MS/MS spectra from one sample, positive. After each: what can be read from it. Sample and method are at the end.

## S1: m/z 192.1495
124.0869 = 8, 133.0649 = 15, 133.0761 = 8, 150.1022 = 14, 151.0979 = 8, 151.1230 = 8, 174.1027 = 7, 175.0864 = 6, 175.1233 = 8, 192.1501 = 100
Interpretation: Tentative composition C11H18N3+. The call may need more than this one scan. Observed at 10.2 min.
Peak formulas, by exact mass: 124.0869 C6H10N3+ (loss of C5H8); 133.0761 C8H9N2+ (loss of C3H9N); 150.1022 C8H12N3+ (loss of C3H6); 151.1230 C9H15N2+ (loss of C2H3N); 175.1233 C11H15N2+ (loss of NH3); 192.1501 C11H18N3+ (precursor)

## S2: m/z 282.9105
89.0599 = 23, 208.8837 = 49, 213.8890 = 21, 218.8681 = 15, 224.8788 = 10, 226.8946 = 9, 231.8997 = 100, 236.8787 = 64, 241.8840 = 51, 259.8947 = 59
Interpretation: Likely inorganic or metal-containing ion. Observed at 10.3 min.

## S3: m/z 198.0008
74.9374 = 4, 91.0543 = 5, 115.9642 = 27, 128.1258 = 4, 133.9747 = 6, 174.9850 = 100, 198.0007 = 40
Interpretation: Likely inorganic or metal-containing ion. Observed at 10.5 min.

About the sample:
MS platform: Q Exactive
Sample: run type: blank
Data set: Bacteriophage
